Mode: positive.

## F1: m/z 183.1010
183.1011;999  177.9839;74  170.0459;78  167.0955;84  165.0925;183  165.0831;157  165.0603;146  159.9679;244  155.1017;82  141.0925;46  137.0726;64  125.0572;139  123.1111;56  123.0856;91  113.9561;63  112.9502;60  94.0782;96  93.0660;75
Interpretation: Tentative composition C10H15O3+. RT = 2.0 min

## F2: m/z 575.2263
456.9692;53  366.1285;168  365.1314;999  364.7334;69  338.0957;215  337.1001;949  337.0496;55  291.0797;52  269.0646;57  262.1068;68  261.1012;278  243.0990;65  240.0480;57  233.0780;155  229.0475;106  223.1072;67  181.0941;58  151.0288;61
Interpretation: Tentative composition C31H36NaO9+. A better scan would help confirm this. Some main peaks are unassigned, so the spectrum may be mixed. RT = 2.0 min

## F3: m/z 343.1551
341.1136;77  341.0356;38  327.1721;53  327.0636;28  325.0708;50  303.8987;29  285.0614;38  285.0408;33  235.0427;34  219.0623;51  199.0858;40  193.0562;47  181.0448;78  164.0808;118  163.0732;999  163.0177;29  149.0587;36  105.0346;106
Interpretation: The ion is C20H23O5+. A better scan would help confirm this. Some main peaks are unassigned, so the spectrum may be mixed. RT = 2.1 min

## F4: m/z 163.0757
163.0758;999 [C10H11O2+ precursor]  105.0335;468 [C7H5O+ (C3H6O lost)]  105.0049;203
Interpretation: The ion is C10H11O2+. A better scan would help confirm this. RT = 2.1 min.
Ranked candidates: Benzoylacetone, CC(=O)CC(=O)c1ccccc1 as [M+H]+: 27%; Allyl benzoate, C=CCOC(=O)c1ccccc1 as [M+H]+: 18%; 3-hydroxypropyl benzoate, O=C(OCCCO)c1ccccc1 as [M+H-H2O]+: 5%; none of these: 50%

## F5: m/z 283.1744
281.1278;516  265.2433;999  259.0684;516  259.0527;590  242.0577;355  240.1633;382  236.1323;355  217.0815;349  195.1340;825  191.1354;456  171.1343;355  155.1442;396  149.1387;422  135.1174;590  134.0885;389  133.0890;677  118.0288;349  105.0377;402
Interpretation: Fragments with one fitting formula: 149.1387 C5H17N4O+, 135.1174 C10H15+. RT = 2.1 min

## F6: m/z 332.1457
315.1252;134 [C18H19O5+ (NH3 lost)]  282.0793;62  281.0322;118  247.2139;83  235.0320;80  233.0836;65  233.0609;69 [C16H9O2+ (C2H13NO3 lost)]  221.0994;65  214.1221;83 [C14H16NO+ (C4H6O4 lost)]  171.0906;74  167.0690;92 [C9H11O3+ (C9H11NO2 lost)]  150.0645;96  149.8876;91  149.0608;999 [C9H9O2+ (C9H13NO3 lost)]  149.0264;140  137.0585;121 [C8H9O2+ (C10H13NO3 lost)]  137.0305;102  97.0968;105
Interpretation: Tentative composition C18H22NO5+. A better scan would help confirm this. RT = 2.1 min

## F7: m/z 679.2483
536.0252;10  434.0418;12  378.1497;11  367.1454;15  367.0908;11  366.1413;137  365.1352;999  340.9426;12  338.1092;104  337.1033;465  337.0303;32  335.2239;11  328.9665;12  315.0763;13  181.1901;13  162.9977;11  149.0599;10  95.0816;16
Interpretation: Tentative composition C35H35N8O5S+. A better scan would help confirm this. RT = 2.1 min.
Ranked candidates for C35H34N8O5S [M+H]+: [C-]#[N+]C(=Cc1cc2c(s1)-c1ccc(N(C)CCOC(=O)NCc3ccc(COc4nc(N)nc5nc[nH]c45)cc3)cc1C2(C)C)C(=O)OC: 21%; COC(=O)C(C#N)=Cc1cc2c(s1)-c1ccc(N(C)CCOC(=O)NCc3ccc(COc4nc(N)nc5nc[nH]c45)cc3)cc1C2(C)C: 6%; none of these: 73%

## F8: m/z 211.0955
211.0965;305 [C11H15O4+ precursor]  195.1016;52  194.7912;27  194.1368;26  193.1338;102  167.0739;41  167.0110;62  162.0018;43  159.0345;36  151.0608;29  150.0567;245  149.0596;999 [C9H9O2+ (C2H6O2 lost)]  125.0507;54  124.1213;60  105.0329;324 [C7H5O+ (C4H10O3 lost)]  105.0010;80  95.0238;65  84.9518;52
Interpretation: Tentatively 2-(2-Hydroxyethoxy)ethyl benzoate, O=C(OCCOCCO)c1ccccc1 (C11H14O4, [M+H]+). A better scan would help confirm this. RT = 2.2 min.
Ranked candidates for C11H14O4 [M+H]+: 2-(2-Hydroxyethoxy)ethyl benzoate, O=C(OCCOCCO)c1ccccc1: 52%; 2-(1-hydroxyethoxy)ethyl benzoate, CC(O)OCCOC(=O)c1ccccc1: 3%; none of these: 45%

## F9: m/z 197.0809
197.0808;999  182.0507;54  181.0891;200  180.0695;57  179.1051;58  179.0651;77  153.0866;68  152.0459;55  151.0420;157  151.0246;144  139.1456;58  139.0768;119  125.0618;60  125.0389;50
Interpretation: The ion is C10H13O4+. A better scan would help confirm this. RT = 2.2 min

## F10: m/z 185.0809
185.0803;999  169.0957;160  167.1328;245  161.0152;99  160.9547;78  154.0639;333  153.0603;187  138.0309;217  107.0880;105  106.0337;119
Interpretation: The ion is C9H13O4+. A better scan would help confirm this. RT = 2.2 min

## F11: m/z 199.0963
182.1216;179  181.1253;115  181.0850;999 [C10H13O3+ (H2O lost)]  181.0479;194  180.0077;146  163.0673;135  139.0762;105 [C8H11O2+ (C2H4O2 lost)]  111.0718;123  105.0285;138
Interpretation: Tentative composition C10H15O4+. RT = 2.2 min.
Ranked candidates for C10H14O4 [M+H]+: 3,4,5-Trimethoxybenzyl alcohol, COc1cc(CO)cc(OC)c1OC: 10%; 6,9,13-trioxadispiro[3.0.45.44]tridecan-3-one, O=C1CCC12OCCCC21OCCO1: 5%; 3-acetyl-6-propyloxane-2,4-dione, CCCC1CC(=O)C(C(C)=O)C(=O)O1: 4%; none of these: 81%

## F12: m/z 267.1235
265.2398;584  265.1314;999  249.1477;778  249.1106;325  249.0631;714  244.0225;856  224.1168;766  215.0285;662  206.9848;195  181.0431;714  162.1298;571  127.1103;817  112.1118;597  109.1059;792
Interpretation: Tentative composition C14H19O5+. A better scan would help confirm this. Some main peaks are unassigned, so the spectrum may be mixed. RT = 2.3 min

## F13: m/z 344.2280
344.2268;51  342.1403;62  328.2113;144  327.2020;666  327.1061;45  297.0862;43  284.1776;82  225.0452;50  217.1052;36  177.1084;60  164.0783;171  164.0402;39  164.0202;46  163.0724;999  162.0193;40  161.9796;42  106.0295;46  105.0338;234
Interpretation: The ion is C14H34NO8+. A better scan would help confirm this. Some main peaks are unassigned, so the spectrum may be mixed. RT = 2.3 min

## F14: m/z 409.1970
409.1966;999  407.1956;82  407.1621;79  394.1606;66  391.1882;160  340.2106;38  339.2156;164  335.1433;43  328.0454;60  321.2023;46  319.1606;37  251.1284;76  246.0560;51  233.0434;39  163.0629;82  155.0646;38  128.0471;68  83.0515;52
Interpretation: Neutral losses: H2O to 391.1882. Tentative formulas, best first: C17H33N2O7S+ (score 0.10, explains 66%). RT = 2.3 min

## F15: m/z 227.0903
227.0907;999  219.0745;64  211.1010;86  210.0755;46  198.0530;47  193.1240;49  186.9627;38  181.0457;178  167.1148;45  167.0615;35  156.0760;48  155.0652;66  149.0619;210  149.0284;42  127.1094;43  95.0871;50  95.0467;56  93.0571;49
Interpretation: Tentative composition C11H15O5+. A better scan would help confirm this. RT = 2.4 min

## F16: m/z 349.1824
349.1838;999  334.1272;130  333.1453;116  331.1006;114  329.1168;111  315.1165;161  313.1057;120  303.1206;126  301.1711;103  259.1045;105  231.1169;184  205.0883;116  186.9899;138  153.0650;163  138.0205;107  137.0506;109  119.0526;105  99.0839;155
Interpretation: Tentative composition C14H30NaO8+. Another ion of the same compound would help confirm this. Some main peaks are unassigned, so the spectrum may be mixed. RT = 2.4 min

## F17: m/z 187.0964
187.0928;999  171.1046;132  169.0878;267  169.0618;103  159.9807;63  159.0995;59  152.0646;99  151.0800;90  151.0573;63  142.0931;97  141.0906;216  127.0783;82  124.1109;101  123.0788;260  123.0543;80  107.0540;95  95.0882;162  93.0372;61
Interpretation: Neutral losses: H2O to 169.0878, CH2O2 to 141.0906. RT = 2.4 min

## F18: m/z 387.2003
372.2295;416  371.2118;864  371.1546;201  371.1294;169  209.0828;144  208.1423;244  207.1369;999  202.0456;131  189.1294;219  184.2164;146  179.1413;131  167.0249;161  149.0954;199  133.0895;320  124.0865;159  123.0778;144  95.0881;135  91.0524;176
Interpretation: Tentative composition C19H31O8+. A better scan would help confirm this. Some main peaks are unassigned, so the spectrum may be mixed. RT = 2.4 min

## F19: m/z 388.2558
388.2549;399 [C16H38NO9+ precursor]  373.2307;33  372.2409;150  371.2298;999 [C16H35O9+ (NH3 lost)]  371.1435;41  371.0923;50  309.1884;44 [C14H29O7+ (C2H9NO2 lost)]  283.1697;41  261.1019;39  233.0860;50  225.1538;47  207.1099;40  185.1044;34  177.1137;121 [C8H17O4+]  133.0892;116  123.0836;46  89.0595;43 [C4H9O2+]  87.0462;33
Interpretation: Likely Octaethylene glycol, OCCOCCOCCOCCOCCOCCOCCOCCO (C16H34O9, [M+NH4]+). RT = 2.4 min.
Ranked candidates for C16H34O9 [M+NH4]+: Octaethylene glycol, OCCOCCOCCOCCOCCOCCOCCOCCO: 83%; none of these: 17%

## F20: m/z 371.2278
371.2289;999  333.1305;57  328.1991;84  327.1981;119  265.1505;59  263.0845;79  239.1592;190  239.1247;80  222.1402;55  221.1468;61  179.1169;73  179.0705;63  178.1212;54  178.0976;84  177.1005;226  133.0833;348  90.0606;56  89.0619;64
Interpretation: Tentative composition C16H35O9+. A better scan would help confirm this. RT = 2.5 min

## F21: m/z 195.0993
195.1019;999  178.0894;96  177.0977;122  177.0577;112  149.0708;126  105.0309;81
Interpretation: Tentative composition C11H15O3+. A better scan would help confirm this. RT = 2.5 min

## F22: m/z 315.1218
313.1773;24  299.0925;27  295.1839;54  293.0787;25  290.0640;20  269.0005;24  261.0488;21  249.1461;23  245.2161;33  236.0489;27  202.0195;26  157.1099;45  151.0679;41  150.0662;158  149.0591;999 [C9H9O2+ (C9H10O3 lost)]  149.0232;101 [C8H5O3+ (C10H14O2 lost)]  105.0351;188 [C7H5O+ benzoyl]  105.0169;41 [C3H5O4+]
Interpretation: Likely Diethylene glycol dibenzoate, O=C(OCCOCCOC(=O)c1ccccc1)c1ccccc1 (C18H18O5, [M+H]+). RT = 2.5 min.
Ranked candidates for C18H18O5 [M+H]+: Diethylene glycol dibenzoate, O=C(OCCOCCOC(=O)c1ccccc1)c1ccccc1: 81%; none of these: 19%

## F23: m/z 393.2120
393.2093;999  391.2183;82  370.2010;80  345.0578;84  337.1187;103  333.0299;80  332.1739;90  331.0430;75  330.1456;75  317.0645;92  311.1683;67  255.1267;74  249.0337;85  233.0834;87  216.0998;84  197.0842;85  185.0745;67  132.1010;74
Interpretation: Tentative composition C16H34NaO9+. Another ion of the same compound would help confirm this. RT = 2.5 min

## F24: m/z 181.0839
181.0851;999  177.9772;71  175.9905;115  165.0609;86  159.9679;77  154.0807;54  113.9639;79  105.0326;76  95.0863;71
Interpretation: Tentative composition C10H13O3+. A better scan would help confirm this. RT = 2.5 min

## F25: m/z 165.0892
165.0900;999 [C10H13O2+ precursor]  147.0472;383  125.9887;243  107.0492;275 [C7H7O+ (C3H6O lost)]  95.0872;406 [C7H11+ (C3H2O2 lost)]
Interpretation: Tentative composition C10H13O2+. A better scan would help confirm this. RT = 2.6 min.
Ranked candidates for C10H12O2 [M+H]+: 7-methylidene-6-oxaspiro[4.5]dec-8-en-10-one, C=C1C=CC(=O)C2(CCCC2)O1: 10%; none of these: 90%

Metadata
Species: Homo sapiens
Acquired on: maXis
Preparation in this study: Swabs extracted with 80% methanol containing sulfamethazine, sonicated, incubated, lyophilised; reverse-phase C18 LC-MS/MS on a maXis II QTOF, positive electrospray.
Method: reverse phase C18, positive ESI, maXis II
Extract: 80% methanol
Clinical group: deceased
Material: skin swab
Treatment: decomposition of donor body outdoors
Project: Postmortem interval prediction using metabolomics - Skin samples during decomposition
